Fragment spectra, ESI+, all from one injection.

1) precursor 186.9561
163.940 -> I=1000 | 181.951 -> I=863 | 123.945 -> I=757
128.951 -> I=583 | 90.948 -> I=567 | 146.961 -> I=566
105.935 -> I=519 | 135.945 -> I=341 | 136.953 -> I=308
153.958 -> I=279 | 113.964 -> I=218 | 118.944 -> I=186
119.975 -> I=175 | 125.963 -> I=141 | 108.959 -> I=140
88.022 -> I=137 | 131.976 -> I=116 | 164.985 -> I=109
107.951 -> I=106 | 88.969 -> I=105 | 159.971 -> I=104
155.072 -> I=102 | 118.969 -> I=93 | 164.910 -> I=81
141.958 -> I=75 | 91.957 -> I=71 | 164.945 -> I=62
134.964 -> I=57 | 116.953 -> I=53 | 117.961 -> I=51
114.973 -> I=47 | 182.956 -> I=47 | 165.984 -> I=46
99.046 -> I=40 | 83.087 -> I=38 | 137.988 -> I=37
Reads as inorganic or metal-containing ion. RT = 0.2 min

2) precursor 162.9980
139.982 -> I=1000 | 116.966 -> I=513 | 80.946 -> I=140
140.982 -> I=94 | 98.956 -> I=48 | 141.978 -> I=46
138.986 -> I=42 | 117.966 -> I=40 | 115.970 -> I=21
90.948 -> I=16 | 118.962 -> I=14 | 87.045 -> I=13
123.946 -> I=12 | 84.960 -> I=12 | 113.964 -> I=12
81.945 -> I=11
Reads as inorganic or metal-containing ion. RT = 0.2 min

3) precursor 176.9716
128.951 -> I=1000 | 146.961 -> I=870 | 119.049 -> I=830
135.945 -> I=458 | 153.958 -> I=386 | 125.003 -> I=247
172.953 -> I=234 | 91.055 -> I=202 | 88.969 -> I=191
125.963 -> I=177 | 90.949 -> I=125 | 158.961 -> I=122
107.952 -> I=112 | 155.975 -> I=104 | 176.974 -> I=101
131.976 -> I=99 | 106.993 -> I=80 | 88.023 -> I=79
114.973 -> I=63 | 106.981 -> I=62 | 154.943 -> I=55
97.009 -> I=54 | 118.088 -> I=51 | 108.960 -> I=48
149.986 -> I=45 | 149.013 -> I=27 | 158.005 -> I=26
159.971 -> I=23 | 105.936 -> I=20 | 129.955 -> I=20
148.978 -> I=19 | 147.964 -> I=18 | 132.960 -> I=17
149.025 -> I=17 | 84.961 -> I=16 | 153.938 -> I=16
Reads as inorganic or metal-containing ion. RT = 0.2 min

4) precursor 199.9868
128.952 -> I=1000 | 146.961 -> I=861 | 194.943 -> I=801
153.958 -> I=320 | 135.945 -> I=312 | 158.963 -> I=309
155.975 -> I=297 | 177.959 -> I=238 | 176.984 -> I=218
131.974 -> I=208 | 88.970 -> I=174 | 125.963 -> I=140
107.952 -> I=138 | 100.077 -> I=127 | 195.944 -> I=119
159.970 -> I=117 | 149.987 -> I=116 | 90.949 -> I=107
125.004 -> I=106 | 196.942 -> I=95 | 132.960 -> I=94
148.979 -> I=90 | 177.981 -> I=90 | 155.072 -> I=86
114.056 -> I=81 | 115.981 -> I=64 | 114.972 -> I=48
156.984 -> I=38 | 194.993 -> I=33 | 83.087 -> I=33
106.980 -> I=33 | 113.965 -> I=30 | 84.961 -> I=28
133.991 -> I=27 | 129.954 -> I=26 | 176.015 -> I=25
Reads as inorganic or metal-containing ion. RT = 0.2 min

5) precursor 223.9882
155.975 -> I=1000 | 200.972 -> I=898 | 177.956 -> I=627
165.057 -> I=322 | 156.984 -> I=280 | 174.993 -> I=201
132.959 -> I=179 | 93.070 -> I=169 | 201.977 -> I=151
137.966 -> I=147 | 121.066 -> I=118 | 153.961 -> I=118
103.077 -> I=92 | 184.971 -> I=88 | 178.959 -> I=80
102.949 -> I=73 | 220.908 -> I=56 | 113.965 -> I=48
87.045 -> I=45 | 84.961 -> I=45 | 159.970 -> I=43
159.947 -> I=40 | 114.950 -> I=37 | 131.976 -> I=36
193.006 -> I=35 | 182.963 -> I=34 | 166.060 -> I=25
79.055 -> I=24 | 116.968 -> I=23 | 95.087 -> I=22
Reads as inorganic or metal-containing ion. RT = 0.2 min

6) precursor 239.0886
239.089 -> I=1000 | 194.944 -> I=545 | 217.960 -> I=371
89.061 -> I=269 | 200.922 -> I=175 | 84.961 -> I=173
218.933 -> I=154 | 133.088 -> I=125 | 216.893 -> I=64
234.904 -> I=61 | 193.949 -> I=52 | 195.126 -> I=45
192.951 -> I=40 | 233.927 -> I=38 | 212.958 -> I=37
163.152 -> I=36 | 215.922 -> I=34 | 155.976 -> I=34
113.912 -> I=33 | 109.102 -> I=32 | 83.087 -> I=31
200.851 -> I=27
Best ion formula, uncertain: C10H16NaO5+. This ion alone may not settle the call. Much of the strong signal is not assigned to this ion. RT = 0.2 min

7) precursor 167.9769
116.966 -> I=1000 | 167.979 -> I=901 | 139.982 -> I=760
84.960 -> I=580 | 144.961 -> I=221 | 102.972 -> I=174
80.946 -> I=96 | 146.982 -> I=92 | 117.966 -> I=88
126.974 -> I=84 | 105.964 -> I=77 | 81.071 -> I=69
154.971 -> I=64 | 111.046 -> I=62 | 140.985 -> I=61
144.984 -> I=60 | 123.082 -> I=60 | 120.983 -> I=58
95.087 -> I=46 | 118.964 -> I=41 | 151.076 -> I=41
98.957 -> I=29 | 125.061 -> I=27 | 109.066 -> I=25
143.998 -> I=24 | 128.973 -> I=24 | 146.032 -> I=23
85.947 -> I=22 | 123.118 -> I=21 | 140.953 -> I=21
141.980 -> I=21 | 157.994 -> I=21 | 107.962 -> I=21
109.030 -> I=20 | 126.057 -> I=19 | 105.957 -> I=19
Reads as inorganic or metal-containing ion. RT = 0.2 min

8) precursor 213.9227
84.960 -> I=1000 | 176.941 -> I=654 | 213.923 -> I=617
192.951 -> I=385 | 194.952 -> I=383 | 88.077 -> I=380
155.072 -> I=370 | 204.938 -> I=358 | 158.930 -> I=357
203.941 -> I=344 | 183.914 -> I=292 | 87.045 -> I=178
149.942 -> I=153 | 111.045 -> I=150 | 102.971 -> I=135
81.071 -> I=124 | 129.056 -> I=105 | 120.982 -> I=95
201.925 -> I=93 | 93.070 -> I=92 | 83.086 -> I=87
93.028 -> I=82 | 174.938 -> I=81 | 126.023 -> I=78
Probably not a sample metabolite as such: iron adduct ion, FeC5H3N2O2Cl+. RT = 0.2 min

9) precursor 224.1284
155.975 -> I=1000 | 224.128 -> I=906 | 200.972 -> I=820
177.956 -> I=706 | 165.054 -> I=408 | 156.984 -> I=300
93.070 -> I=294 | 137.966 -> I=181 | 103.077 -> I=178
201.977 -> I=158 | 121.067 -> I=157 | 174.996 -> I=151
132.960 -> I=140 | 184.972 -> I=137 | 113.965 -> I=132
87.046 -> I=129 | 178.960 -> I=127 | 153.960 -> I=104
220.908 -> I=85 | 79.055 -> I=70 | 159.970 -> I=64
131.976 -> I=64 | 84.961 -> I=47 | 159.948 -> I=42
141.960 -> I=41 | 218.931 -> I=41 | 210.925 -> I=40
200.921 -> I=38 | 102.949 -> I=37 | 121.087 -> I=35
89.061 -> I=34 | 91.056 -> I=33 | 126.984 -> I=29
Ion formula C12H18NO3+; adduct and structure open. A better scan would help confirm this. Much of the strong signal is not assigned to this ion. RT = 0.2 min

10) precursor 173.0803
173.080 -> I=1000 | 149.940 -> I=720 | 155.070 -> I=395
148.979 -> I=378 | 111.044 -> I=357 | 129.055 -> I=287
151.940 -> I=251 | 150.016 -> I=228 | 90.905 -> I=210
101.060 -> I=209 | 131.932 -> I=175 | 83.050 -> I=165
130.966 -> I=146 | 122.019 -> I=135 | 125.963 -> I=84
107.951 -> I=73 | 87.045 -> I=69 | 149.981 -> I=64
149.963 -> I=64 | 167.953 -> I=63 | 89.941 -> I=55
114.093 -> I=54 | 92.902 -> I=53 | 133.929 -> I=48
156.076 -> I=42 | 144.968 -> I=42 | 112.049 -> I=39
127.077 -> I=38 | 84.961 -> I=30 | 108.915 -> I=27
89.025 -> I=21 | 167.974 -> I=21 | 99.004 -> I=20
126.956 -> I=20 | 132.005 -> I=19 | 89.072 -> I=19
Ion formula C8H13O4+; adduct and structure open. RT = 0.3 min

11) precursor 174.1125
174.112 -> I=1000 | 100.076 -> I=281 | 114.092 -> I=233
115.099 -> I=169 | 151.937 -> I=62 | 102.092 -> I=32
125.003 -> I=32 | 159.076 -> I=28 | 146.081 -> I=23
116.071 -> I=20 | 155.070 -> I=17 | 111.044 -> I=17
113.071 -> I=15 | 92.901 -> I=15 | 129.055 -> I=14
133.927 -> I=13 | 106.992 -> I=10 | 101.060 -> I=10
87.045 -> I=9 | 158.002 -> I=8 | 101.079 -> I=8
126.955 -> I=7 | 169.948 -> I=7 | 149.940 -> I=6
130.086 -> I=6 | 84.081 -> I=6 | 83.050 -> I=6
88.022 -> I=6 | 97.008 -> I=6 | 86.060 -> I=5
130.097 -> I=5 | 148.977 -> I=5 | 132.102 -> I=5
C8H16NO3+; most likely C8H15NO3 as [M+H]+. No structure assigned. RT = 0.3 min.
Fragment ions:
  174.112: C8H16NO3+ (precursor)
  146.081: C6H12NO3+ loss of C2H4
  129.055: C6H9O3+ loss of C2H7N
  116.071: C5H10NO2+ loss of C3H6O
  114.092: C6H12NO+ loss of C2H4O2
  111.044: C6H7O2+ loss of C2H9NO
  102.092: C5H12NO+ loss of C3H4O2
  100.076: C5H10NO+ loss of C3H6O2

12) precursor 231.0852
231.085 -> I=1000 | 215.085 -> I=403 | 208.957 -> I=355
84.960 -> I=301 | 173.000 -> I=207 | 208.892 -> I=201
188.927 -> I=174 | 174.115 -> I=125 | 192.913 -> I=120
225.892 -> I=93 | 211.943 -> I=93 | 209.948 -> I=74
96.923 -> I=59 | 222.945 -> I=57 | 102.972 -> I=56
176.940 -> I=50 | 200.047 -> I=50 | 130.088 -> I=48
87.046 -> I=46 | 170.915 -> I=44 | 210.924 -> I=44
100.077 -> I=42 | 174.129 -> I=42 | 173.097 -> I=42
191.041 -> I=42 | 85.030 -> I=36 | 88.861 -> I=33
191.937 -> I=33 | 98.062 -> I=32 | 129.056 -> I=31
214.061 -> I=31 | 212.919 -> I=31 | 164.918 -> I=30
Best ion formula, uncertain: C9H12N4NaO2+. This ion alone may not settle the call. Much of the strong signal is not assigned to this ion. RT = 0.3 min

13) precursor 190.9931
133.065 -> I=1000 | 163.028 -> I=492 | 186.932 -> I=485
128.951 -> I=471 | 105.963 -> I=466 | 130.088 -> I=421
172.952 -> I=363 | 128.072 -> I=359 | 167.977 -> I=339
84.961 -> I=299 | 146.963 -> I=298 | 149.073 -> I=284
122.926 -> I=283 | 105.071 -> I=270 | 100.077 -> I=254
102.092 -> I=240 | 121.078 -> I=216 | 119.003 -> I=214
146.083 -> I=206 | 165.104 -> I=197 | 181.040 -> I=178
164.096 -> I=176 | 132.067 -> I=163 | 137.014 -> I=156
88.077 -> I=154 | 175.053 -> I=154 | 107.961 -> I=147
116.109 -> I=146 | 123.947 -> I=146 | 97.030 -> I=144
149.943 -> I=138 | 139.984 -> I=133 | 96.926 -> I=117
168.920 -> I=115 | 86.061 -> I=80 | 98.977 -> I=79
Reads as inorganic or metal-containing ion. A better scan would help confirm this. RT = 0.3 min

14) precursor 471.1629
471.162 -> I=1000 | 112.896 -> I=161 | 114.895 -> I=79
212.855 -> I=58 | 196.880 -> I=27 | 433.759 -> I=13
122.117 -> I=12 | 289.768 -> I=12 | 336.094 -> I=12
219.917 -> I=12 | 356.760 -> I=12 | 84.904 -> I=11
Ion formula C20H32KO10+; adduct and structure open. This ion alone may not settle the call. RT = 0.3 min

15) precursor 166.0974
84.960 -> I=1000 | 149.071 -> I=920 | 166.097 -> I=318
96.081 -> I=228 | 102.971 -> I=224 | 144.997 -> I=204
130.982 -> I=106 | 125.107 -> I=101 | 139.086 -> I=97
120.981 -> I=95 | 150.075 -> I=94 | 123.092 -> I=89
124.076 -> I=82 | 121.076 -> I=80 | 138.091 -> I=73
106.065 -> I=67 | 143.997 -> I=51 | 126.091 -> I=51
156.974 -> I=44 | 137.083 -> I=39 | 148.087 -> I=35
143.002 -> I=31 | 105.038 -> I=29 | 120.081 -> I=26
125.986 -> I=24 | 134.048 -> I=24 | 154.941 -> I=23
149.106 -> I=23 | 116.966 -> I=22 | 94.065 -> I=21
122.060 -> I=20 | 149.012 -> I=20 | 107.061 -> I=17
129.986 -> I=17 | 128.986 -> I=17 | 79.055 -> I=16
C8H12N3O+; most likely C8H11N3O as [M+H]+. No structure assigned. Much of the strong signal is not assigned to this ion. RT = 0.3 min

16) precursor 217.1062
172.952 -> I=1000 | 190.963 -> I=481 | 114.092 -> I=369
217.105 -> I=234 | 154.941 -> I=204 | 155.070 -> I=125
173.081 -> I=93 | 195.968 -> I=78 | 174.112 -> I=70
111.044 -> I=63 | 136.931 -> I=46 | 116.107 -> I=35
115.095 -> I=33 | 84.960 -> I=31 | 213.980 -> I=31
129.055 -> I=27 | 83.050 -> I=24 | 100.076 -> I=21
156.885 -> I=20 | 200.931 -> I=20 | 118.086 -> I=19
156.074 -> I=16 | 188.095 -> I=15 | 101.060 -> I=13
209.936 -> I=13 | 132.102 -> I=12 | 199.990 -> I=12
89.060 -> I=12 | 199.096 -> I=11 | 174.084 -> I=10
Best ion formula, uncertain: C9H14N4NaO+. A better scan would help confirm this. Much of the strong signal is not assigned to this ion. RT = 0.3 min

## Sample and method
Species: Homo sapiens
MS platform: Q Exactive
Preparation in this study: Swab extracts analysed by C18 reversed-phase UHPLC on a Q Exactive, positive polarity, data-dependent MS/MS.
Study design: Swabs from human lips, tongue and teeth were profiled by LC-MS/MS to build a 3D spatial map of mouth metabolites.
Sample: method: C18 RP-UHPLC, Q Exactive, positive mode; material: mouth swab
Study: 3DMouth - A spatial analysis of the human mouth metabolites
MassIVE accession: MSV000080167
